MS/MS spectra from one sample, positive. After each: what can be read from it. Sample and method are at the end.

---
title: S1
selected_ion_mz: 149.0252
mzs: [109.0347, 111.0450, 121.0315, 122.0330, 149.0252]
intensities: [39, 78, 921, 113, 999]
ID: Mass differences fit CO to 121.0315. Formula candidates: C5H9O3S+ 0.30. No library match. RT = 292 s

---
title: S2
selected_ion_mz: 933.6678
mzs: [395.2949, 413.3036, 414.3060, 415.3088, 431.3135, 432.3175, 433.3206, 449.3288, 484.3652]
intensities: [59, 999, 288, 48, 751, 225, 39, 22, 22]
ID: Composition C54H93O12+; not identified further. RT = 301 s

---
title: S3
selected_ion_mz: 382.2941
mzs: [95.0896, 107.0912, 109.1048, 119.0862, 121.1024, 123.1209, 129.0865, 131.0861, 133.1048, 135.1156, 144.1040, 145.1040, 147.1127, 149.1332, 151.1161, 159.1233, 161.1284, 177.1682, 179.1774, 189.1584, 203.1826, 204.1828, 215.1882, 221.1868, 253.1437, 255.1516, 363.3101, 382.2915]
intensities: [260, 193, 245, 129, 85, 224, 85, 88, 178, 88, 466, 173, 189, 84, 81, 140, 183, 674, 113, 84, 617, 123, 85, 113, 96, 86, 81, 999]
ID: By mass alone: 159.1233 C6H15N4O+, 149.1332 C11H17+, 147.1127 C6H15N2O2+, 131.0861 C10H11+, 121.1024 C9H13+, 119.0862 C9H11+. No formula scored well. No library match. RT = 305 s

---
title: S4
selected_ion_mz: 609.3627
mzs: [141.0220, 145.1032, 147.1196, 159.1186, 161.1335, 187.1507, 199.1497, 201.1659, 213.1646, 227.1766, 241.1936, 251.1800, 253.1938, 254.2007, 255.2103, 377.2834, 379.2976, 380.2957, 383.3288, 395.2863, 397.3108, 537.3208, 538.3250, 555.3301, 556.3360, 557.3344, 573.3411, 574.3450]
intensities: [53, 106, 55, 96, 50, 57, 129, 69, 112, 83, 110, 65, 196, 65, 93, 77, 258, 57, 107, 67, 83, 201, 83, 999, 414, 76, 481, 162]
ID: Ion formula probably C33H53O10+. RT = 313 s.
Peak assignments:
159.1186 = C12H15+
161.1335 = C12H17+
199.1497 = C15H19+
201.1659 = C15H21+
213.1646 = C16H21+
251.1800 = C19H23+
255.2103 = C19H27+
397.3108 = C27H41O2+
537.3208 = C33H45O6+ loss of H8O4
555.3301 = C33H47O7+ loss of 3 H2O
573.3411 = C33H49O8+ loss of 2 H2O

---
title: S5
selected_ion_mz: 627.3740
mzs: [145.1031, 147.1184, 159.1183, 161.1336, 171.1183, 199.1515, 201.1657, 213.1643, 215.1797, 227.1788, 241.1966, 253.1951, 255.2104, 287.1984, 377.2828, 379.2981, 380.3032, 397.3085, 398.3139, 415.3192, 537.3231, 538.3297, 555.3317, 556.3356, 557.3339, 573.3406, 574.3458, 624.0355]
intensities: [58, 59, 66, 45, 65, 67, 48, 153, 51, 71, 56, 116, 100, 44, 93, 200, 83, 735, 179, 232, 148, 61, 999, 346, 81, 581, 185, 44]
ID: Ion C33H55O11+, likely [M+H]+ of C33H54O11; structure open. Class: Steroids and steroid derivatives. RT = 314 s.
Peak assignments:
147.1184 = C11H15+
159.1183 = C12H15+
161.1336 = C12H17+
171.1183 = C13H15+
201.1657 = C15H21+
213.1643 = C16H21+
215.1797 = C16H23+
227.1788 = C17H23+
241.1966 = C18H25+
253.1951 = C19H25+
255.2104 = C19H27+
397.3085 = C27H41O2+
415.3192 = C27H43O3+
537.3231 = C33H45O6+ loss of H10O5
555.3317 = C33H47O7+ loss of H8O4
573.3406 = C33H49O8+ loss of 3 H2O

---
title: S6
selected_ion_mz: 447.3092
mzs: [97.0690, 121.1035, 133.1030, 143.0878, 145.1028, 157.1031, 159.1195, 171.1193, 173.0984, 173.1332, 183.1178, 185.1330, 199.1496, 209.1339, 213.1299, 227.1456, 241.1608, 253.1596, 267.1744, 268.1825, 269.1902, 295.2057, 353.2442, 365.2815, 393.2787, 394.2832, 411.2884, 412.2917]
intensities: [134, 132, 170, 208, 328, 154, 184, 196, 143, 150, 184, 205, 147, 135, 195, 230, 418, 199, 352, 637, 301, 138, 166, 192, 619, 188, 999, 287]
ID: [M+H]+ of C27H42O5; a weak lead is 7alpha,12alpha-dihydroxy-3-oxocholest-4-en-27-oic acid, CC(CCCC(C)C1CCC2C3C(O)CC4=CC(=O)CCC4(C)C3CC(O)C12C)C(=O)O or something close to it. Class: Steroids and steroid derivatives. RT = 320 s.
Peak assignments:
145.1028 = C11H13+
173.1332 = C13H17+
183.1178 = C14H15+
185.1330 = C14H17+
199.1496 = C15H19+
209.1339 = C16H17+
213.1299 = C15H17O+
227.1456 = C16H19O+
241.1608 = C17H21O+
269.1902 = C19H25O+
393.2787 = C27H37O2+ loss of 3 H2O
411.2884 = C27H39O3+ loss of 2 H2O
Possible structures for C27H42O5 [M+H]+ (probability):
7alpha,12alpha-dihydroxy-3-oxocholest-4-en-27-oic acid, CC(CCCC(C)C1CCC2C3C(O)CC4=CC(=O)CCC4(C)C3CC(O)C12C)C(=O)O (0.49)
CC(CCC(=O)C(C)(C)O)C1CCC2C3C(O)CC4=CC(=O)CCC4(C)C3CC(O)C12C (0.05)
not listed (0.46)

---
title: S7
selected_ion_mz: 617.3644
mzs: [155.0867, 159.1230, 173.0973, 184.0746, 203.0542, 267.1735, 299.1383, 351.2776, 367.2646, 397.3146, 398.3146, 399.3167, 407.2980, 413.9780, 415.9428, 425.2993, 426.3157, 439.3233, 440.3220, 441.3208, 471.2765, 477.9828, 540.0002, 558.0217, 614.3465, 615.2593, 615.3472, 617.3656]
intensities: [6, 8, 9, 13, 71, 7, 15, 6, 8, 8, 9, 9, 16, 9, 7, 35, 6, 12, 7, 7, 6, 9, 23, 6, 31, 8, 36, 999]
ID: Ion formula probably C33H54NaO9+. RT = 322 s

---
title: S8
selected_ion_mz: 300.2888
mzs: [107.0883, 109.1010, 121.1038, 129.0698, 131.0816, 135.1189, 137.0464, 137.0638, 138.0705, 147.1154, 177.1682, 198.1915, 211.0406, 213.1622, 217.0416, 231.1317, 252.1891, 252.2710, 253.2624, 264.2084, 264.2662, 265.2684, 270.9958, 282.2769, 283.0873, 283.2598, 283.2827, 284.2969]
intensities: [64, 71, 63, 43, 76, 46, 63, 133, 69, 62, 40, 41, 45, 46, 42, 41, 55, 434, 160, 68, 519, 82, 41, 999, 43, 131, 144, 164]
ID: Ion C18H38NO2+, likely [M+H]+ of C18H37NO2; structure open. RT = 325 s

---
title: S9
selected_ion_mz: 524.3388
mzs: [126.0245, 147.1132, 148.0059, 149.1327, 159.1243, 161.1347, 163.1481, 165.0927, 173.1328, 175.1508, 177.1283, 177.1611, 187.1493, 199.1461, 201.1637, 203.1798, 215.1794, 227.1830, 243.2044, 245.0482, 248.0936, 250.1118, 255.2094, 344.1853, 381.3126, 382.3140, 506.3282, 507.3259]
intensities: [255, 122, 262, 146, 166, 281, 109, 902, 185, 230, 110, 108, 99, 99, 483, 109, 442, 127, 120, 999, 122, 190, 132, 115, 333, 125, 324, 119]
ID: Ion C29H50NO5S+, likely [M+H-H2O]+ of C29H51NO6S; structure open. Class: Steroids and steroid derivatives. A better scan would help confirm this. RT = 325 s.
Peak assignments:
148.0059 = C4H6NO3S+
149.1327 = C11H17+
163.1481 = C12H19+
165.0927 = C10H13O2+
173.1328 = C13H17+
175.1508 = C10H23S+
177.1283 = C12H17O+
187.1493 = C14H19+
201.1637 = C15H21+
203.1798 = C15H23+
215.1794 = C16H23+
227.1830 = C14H27S+
245.0482 = C10H13O5S+
248.0936 = C13H14NO4+
250.1118 = C10H20NO4S+
506.3282 = C29H48NO4S+ loss of H2O
Possible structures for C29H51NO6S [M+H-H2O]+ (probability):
3alpha,7alpha-dihydroxy-5beta-cholestan-26-oyl taurine, CC(CCCC(C)C1CCC2C3C(O)CC4CC(O)CCC4(C)C3CCC12C)C(=O)NCCS(=O)(=O)O (0.20)
not listed (0.80)

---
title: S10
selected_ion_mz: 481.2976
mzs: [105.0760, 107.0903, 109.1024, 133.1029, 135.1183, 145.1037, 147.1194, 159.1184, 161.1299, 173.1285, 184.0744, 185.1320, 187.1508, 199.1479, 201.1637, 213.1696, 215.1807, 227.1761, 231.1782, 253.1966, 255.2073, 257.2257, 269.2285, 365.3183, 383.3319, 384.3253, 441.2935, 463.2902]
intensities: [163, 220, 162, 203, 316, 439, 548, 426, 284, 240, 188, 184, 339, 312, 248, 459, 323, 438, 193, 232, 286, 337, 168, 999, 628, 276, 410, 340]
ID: Ion C27H45O5S+, likely [M+H-2H2O]+ of C27H48O7S; structure open. RT = 327 s.
Peak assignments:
109.1024 = C8H13+
133.1029 = C10H13+
135.1183 = C10H15+
159.1184 = C12H15+
185.1320 = C14H17+
187.1508 = C11H23S+
199.1479 = C15H19+
201.1637 = C15H21+
213.1696 = C13H25S+
215.1807 = C16H23+
231.1782 = C13H27OS+
253.1966 = C19H25+
257.2257 = C19H29+
383.3319 = C27H43O+ loss of H2O4S
463.2902 = C27H43O4S+ loss of H2O

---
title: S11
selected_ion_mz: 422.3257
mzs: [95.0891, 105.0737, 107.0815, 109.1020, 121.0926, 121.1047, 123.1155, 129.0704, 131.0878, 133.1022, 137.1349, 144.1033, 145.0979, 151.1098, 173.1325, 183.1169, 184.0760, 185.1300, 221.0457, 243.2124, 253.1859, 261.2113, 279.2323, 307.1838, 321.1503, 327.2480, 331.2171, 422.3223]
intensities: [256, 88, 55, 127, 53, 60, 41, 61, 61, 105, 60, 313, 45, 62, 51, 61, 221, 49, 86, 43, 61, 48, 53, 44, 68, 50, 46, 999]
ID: By mass alone: 144.1033 C7H14NO2+, 133.1022 C10H13+, 129.0704 C10H9+, 109.1020 C8H13+, 107.0815 C3H11N2O2+. No formula scored well. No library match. RT = 335 s

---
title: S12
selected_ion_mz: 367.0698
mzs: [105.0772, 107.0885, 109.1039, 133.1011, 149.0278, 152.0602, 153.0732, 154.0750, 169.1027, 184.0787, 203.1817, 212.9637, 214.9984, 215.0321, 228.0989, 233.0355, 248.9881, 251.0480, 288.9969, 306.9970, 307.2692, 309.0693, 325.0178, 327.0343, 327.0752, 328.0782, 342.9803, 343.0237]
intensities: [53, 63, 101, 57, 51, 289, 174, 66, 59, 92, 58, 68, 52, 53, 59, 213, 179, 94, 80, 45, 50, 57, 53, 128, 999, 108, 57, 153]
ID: Likely metal adduct ion. RT = 365 s

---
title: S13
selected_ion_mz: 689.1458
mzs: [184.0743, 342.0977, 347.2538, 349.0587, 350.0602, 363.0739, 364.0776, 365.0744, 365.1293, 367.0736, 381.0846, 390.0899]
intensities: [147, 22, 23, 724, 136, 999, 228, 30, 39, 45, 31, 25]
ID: Formula candidates: C35H29O15+ 0.23. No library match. RT = 373 s

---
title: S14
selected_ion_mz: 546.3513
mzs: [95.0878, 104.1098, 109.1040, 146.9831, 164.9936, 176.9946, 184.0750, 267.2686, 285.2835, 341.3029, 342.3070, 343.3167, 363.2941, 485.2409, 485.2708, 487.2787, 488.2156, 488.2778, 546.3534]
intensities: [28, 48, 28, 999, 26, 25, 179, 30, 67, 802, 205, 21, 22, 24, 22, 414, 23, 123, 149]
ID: Likely the lipid LPC 18:0 (C26H54NO7P, [M+Na]+). RT = 378 s.
Peak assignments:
146.9831 = C2H5NaO4P+
487.2787 = C23H45NaO7P+ loss of C3H9N
488.2778 = C22H44NNaO7P+ loss of C4H10
546.3534 = C26H54NNaO7P+ (precursor)

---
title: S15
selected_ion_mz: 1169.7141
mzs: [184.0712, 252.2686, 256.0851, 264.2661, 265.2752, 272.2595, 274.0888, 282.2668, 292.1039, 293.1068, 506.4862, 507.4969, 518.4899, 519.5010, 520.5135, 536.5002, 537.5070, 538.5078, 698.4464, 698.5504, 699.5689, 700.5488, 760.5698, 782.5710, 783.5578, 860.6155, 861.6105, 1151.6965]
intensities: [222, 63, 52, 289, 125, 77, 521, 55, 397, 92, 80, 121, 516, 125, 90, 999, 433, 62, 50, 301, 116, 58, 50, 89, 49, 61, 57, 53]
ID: Ion formula probably C57H105N2O22+. Class: Sphingolipids. RT = 409 s.
Peak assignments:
252.2686 = C17H34N+
272.2595 = C16H34NO2+
274.0888 = C18H12NO2+
292.1039 = C11H18NO8+
507.4969 = C37H63+
698.4464 = C37H64NO11+
699.5689 = C43H75N2O5+
700.5488 = C43H74NO6+
760.5698 = C45H78NO8+
782.5710 = C40H80NO13+
783.5578 = C39H79N2O13+
860.6155 = C46H86NO13+
861.6105 = C45H85N2O13+

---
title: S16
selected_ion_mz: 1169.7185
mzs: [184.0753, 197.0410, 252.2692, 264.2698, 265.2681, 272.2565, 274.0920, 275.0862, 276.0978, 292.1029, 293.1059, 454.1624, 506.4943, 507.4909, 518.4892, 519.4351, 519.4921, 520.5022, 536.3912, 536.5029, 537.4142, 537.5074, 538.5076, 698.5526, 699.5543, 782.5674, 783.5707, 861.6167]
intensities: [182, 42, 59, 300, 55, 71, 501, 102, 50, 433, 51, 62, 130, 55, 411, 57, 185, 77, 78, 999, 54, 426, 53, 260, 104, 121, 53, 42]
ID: Ion formula probably C57H105N2O22+. Class: Sphingolipids. RT = 423 s.
Peak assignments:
184.0753 = C12H10NO+
197.0410 = C4H9N2O7+
252.2692 = C17H34N+
264.2698 = C18H34N+
274.0920 = C11H16NO7+
292.1029 = C11H18NO8+
454.1624 = C35H20N+
506.4943 = C33H64NO2+
782.5674 = C40H80NO13+
861.6167 = C43H89O16+

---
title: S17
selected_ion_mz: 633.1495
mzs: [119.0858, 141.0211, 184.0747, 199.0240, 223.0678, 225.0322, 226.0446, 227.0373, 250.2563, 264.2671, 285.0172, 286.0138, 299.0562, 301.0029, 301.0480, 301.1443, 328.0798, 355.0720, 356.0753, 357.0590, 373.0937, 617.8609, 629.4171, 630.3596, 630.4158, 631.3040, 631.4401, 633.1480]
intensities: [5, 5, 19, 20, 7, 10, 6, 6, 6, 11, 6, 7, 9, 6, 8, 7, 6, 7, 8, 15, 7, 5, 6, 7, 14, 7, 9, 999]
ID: Likely siloxane background ion. A better scan would help confirm this. RT = 489 s

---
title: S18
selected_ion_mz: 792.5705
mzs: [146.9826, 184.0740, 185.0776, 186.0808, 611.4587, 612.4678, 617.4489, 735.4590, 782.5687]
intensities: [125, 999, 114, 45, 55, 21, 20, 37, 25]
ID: Ion formula probably C42H83NO10P+. A better scan would help confirm this. RT = 501 s.
Peak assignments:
184.0740 = C5H15NO4P+

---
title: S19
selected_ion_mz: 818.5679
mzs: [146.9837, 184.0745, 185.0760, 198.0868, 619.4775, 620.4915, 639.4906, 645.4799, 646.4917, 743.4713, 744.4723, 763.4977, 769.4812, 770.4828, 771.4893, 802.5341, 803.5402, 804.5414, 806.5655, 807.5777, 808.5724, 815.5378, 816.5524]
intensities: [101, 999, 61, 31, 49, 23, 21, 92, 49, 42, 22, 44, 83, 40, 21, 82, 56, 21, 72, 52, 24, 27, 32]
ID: Ion formula probably C45H82NNaO8P+. This ion alone may not settle the call. RT = 549 s.
Peak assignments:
146.9837 = C4H4O4P+
802.5341 = C44H78NNaO8P+ loss of CH4

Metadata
Source given for the study: animalia
Instrument: maXis
Preparation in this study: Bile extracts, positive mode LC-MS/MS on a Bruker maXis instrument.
Method: positive mode LC-MS/MS, maXis
Material: bile
Data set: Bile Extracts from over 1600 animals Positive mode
Tags: Bile Acids, Animals, Bile Salts
